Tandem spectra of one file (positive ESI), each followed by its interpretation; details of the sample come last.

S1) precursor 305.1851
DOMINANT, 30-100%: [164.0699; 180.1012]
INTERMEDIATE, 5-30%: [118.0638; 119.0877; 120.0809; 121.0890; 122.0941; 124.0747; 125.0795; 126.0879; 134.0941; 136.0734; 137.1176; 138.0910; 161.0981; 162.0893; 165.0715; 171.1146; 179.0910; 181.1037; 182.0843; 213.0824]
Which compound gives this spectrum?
Fragments with one fitting formula: 120.0809 C8H10N+. Commonly read as 120.0809 (phenylalanine immonium), though other structures fit. Ranked ion formulas (unconfirmed): C17H25N2O3+ (score 0.40, explains 51%). It comes off at 6.1 min.

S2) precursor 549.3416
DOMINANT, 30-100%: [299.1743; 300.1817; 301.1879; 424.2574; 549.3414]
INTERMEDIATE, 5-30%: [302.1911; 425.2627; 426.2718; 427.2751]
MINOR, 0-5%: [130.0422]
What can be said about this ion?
C32H45N4O4+; most likely C32H44N4O4 as [M+H]+. No structure assigned. This scan alone may not settle the call. (p = 0.88). It comes off at 6.1 min.
Fragment ions: m/z 299.1743 C18H23N2O2+; m/z 424.2574 C25H34N3O3+ (loss of C7H11NO); m/z 426.2718 C25H36N3O3+ (loss of C7H9NO); m/z 549.3414 C32H45N4O4+ precursor

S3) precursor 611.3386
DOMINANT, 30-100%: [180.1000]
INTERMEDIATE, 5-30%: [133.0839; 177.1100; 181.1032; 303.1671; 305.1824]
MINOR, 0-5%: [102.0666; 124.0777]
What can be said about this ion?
Tentative composition C33H47N4O7+. (p = 0.88). It comes off at 6.1 min.
Fragment ions: m/z 303.1671 C12H23N4O5+; m/z 305.1824 C12H25N4O5+

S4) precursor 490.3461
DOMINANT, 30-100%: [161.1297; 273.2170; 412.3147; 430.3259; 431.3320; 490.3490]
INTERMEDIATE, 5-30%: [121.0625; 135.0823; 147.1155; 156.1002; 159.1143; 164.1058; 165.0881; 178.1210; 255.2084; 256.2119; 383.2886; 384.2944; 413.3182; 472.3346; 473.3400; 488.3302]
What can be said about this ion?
Precursor loses H2O to 472.3346, C2H4O2 to 430.3259. It comes off at 6.1 min.

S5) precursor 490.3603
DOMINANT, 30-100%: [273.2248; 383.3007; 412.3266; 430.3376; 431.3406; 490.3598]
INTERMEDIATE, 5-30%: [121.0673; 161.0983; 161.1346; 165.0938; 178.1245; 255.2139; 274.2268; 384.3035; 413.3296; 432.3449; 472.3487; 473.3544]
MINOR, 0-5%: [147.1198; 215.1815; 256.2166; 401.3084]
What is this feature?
Precursor loses H2O to 472.3487, C2H4O2 to 430.3376. It comes off at 6.2 min.

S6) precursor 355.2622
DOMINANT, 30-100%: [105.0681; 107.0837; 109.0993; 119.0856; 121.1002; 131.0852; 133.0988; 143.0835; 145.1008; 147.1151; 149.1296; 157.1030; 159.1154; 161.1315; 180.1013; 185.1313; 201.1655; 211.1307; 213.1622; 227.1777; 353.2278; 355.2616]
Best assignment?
The ion is C24H35O2+. Some main peaks are unassigned, so the spectrum may be mixed. It comes off at 6.2 min.

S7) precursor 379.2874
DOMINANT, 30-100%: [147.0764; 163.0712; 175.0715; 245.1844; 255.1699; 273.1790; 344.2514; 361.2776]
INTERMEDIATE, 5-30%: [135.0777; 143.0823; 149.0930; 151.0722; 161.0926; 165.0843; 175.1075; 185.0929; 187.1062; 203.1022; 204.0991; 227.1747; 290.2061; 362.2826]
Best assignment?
Precursor loses H2O to 361.2776, H2O + NH3 to 344.2514. It comes off at 6.5 min.

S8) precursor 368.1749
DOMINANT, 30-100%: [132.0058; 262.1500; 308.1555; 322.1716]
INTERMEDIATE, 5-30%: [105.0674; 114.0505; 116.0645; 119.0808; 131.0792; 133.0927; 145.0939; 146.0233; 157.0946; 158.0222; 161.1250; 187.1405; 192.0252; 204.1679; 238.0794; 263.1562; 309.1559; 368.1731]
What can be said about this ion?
Fragments with one fitting formula: 119.0808 C4H11N2O2+. Ranked ion formulas (unconfirmed): C16H26N5O3S+ (score 0.09, explains 75%). It comes off at 6.6 min.

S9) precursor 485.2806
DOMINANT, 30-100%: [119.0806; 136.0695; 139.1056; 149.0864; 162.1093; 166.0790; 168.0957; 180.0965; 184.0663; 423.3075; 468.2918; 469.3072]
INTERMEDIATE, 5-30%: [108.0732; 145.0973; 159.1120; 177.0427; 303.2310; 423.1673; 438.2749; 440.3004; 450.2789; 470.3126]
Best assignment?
Fragments with one fitting formula: 119.0806 C4H11N2O2+. It comes off at 6.6 min.

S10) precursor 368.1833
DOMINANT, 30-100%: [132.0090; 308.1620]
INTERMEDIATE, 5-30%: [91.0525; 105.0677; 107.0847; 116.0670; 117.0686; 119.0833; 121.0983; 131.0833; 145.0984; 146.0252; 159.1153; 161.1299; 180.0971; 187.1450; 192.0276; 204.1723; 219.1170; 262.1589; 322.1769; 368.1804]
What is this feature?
Precursor loses CH2O2 to 322.1769, C2H4O2 to 308.1620. It comes off at 6.7 min.

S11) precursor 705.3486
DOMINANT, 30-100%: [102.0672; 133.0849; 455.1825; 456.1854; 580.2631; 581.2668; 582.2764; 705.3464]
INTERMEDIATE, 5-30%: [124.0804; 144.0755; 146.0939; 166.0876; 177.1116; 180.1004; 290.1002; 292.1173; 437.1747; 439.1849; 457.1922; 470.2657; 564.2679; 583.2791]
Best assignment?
Tentative composition C38H49N4O9+. Another ion of the same compound would help confirm this. (p = 0.66). It comes off at 6.7 min.
Fragment ions: m/z 144.0755 C5H10N3O2+; m/z 292.1173 C15H18NO5+; m/z 437.1747 C29H25O4+; m/z 457.1922 C19H29N4O9+; m/z 564.2679 C31H38N3O7+ (loss of C7H11NO2); m/z 580.2631 C31H38N3O8+ (loss of C7H11NO); m/z 581.2668 C35H37N2O6+ (loss of C3H12N2O3); m/z 582.2764 C31H40N3O8+ (loss of C7H9NO); m/z 705.3464 C38H49N4O9+ precursor

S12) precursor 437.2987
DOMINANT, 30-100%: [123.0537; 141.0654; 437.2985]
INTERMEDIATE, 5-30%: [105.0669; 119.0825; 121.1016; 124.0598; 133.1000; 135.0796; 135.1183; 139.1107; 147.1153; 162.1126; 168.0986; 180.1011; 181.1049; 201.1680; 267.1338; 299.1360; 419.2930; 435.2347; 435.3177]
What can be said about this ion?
Tentative composition C24H41N2O5+. This scan alone may not settle the call. (p = 0.70). It comes off at 6.7 min.
Fragment ions: m/z 105.0669 C3H9N2O2+; m/z 119.0825 C4H11N2O2+; m/z 121.1016 C9H13+; m/z 133.1000 C10H13+; m/z 135.0796 C9H11O+; m/z 139.1107 C9H15O+; m/z 141.0654 C6H9N2O2+; m/z 147.1153 C11H15+; m/z 162.1126 C7H16NO3+; m/z 267.1338 C13H19N2O4+ (loss of C11H22O); m/z 419.2930 C24H39N2O4+ (loss of H2O); m/z 437.2985 C24H41N2O5+ precursor

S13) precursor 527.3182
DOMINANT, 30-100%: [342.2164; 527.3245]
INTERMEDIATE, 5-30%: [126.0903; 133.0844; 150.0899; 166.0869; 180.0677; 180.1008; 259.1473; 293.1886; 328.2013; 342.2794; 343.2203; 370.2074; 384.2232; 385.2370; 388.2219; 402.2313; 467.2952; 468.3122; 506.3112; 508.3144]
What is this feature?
Tentative composition C29H43N4O5+. This scan alone may not settle the call. (p = 0.65). It comes off at 6.7 min.
Fragment ions: m/z 126.0903 C7H12NO+; m/z 166.0869 C9H12NO2+; m/z 259.1473 C20H19+; m/z 293.1886 C21H25O+; m/z 328.2013 C19H26N3O2+ (loss of C10H17NO3); m/z 342.2164 C20H28N3O2+ (loss of C9H15NO3); m/z 342.2794 C23H36NO+ (loss of C6H7N3O4); m/z 385.2370 C24H33O4+ (loss of C5H10N4O); m/z 388.2219 C21H30N3O4+ (loss of C8H13NO); m/z 527.3245 C29H43N4O5+ precursor

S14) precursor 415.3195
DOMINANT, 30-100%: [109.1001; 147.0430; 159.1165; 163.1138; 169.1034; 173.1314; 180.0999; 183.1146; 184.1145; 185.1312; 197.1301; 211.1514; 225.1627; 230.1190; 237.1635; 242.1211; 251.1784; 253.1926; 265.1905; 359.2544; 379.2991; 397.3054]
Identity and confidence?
The ion is C27H43O3+. Some main peaks are unassigned, so the spectrum may be mixed. It comes off at 6.8 min.

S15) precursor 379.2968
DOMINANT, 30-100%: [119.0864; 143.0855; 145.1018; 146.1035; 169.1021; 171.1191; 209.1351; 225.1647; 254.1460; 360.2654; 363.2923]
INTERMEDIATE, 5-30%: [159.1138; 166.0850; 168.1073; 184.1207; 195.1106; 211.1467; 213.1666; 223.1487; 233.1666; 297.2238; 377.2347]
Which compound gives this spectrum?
Fragments with one fitting formula: 169.1021 C13H13+, 145.1018 C11H13+, 143.0855 C11H11+, 119.0864 C9H11+. It comes off at 6.8 min.

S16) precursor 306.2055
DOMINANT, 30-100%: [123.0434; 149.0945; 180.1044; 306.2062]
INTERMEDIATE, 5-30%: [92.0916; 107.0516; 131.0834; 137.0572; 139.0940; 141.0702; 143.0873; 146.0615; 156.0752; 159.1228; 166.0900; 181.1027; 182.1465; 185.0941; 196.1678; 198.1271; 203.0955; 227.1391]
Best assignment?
Tentative composition C18H28NO3+. It comes off at 6.8 min.

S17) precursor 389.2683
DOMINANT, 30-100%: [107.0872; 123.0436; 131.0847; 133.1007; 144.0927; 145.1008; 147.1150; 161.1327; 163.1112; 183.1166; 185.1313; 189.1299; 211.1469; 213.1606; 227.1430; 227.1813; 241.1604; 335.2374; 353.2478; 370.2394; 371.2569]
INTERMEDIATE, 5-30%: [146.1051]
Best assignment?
C24H37O4+; most likely C24H36O4 as [M+H]+. No structure assigned. Likely class: Steroids and steroid derivatives. (p = 0.84). It comes off at 6.8 min.
Fragment ions: m/z 123.0436 C7H7O2+; m/z 131.0847 C10H11+; m/z 133.1007 C10H13+; m/z 145.1008 C11H13+; m/z 161.1327 C12H17+; m/z 163.1112 C11H15O+; m/z 183.1166 C14H15+; m/z 185.1313 C14H17+; m/z 211.1469 C16H19+ (loss of C8H18O4); m/z 227.1430 C16H19O+ (loss of C8H18O3); m/z 335.2374 C24H31O+ (loss of 3 H2O); m/z 353.2478 C24H33O2+ (loss of 2 H2O); m/z 371.2569 C24H35O3+ (loss of H2O)
Candidates for C24H36O4 [M+H]+, with the chance of each: 3,12-Diketocholanic acid, CC(CCC(=O)O)C1CCC2C3CCC4CC(=O)CCC4(C)C3CC(=O)C12C, p=0.36; 3,7-Diketocholanic acid, CC(CCC(=O)O)C1CCC2C3C(=O)CC4CC(=O)CCC4(C)C3CCC12C, p=0.08; 3,6-Diketocholanic acid, CC(CCC(=O)O)C1CCC2C3CC(=O)C4CC(=O)CCC4(C)C3CCC12C, p=0.05; 3,11-Dioxo-5beta-cholan-24-oic Acid, CC(CCC(=O)O)C1CCC2C3CCC4CC(=O)CCC4(C)C3C(=O)CC12C, p=0.04; none of these, p=0.47

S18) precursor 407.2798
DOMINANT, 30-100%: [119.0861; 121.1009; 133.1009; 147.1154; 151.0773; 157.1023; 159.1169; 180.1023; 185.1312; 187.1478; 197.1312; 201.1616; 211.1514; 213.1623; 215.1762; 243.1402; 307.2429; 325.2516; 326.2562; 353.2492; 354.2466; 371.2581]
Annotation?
The ion is C24H39O5+. It comes off at 6.8 min.

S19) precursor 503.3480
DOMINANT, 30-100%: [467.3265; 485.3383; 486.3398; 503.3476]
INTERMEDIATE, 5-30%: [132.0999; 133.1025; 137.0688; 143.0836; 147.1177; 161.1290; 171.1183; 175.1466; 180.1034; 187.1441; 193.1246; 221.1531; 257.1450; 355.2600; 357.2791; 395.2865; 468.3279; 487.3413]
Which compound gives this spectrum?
Tentative composition C29H47N2O5+. (p = 0.80). It comes off at 6.8 min.
Fragment ions: m/z 147.1177 C11H15+; m/z 161.1290 C7H17N2O2+; m/z 175.1466 C13H19+; m/z 187.1441 C9H19N2O2+; m/z 221.1531 C14H21O2+; m/z 357.2791 C24H37O2+ (loss of C5H10N2O3); m/z 467.3265 C29H43N2O3+ (loss of 2 H2O); m/z 485.3383 C29H45N2O4+ (loss of H2O); m/z 503.3476 C29H47N2O5+ precursor

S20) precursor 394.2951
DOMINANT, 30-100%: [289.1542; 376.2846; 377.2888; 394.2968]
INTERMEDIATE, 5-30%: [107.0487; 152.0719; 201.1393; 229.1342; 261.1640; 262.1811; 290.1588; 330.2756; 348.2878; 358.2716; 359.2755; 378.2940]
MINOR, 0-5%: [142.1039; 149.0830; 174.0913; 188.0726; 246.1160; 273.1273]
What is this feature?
Tentative composition C23H40NO4+. (p = 0.67). It comes off at 6.8 min.
Fragment ions: m/z 107.0487 C7H7O+; m/z 174.0913 C11H12NO+; m/z 262.1811 C16H24NO2+ (loss of C7H16O2); m/z 348.2878 C22H38NO2+ (loss of CH2O2); m/z 358.2716 C23H36NO2+ (loss of 2 H2O); m/z 376.2846 C23H38NO3+ (loss of H2O); m/z 394.2968 C23H40NO4+ precursor

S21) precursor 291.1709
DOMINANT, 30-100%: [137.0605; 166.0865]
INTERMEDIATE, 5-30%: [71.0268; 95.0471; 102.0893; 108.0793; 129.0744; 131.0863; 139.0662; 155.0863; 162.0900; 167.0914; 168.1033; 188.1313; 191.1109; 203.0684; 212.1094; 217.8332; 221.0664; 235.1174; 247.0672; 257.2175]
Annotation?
Tentative composition C16H23N2O3+. (p = 0.54). It comes off at 6.9 min.
Fragment ions: m/z 108.0793 C7H10N+ (loss of C9H13NO3); m/z 131.0863 C10H11+ (loss of C6H12N2O3); m/z 137.0605 C8H9O2+ (loss of C8H14N2O); m/z 155.0863 C12H11+ (loss of C4H12N2O3); m/z 162.0900 C10H12NO+ (loss of C6H11NO2); m/z 166.0865 C9H12NO2+ (loss of C7H11NO); m/z 203.0684 C12H11O3+ (loss of C4H12N2)

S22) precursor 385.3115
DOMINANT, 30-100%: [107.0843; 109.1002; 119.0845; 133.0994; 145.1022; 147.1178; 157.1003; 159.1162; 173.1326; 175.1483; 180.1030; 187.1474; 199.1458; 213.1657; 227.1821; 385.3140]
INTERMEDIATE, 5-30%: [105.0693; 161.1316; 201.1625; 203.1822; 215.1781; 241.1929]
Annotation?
Ranked ion formulas (unconfirmed): C26H41O2+ (score 0.92, explains 72%). If C26H41O2+: main product ions: 241.1929 C18H25+, 215.1781 C16H23+, 201.1625 C15H21+, 187.1474 C14H19+, 175.1483 C13H19+, 173.1326 C13H17+, 161.1316 C12H17+, 159.1162 C12H15+, 157.1003 C12H13+, 147.1178 C11H15+, 145.1022 C11H13+, 119.0845 C9H11+, 109.1002 C8H13+, 107.0843 C8H11+, 105.0693 C8H9+. It comes off at 6.9 min.

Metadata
The study covers: Homo sapiens, Rattus norvegicus
Mass spectrometer: maXis
Preparation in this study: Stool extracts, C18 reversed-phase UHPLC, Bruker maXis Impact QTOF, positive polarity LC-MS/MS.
Material: stool
Method: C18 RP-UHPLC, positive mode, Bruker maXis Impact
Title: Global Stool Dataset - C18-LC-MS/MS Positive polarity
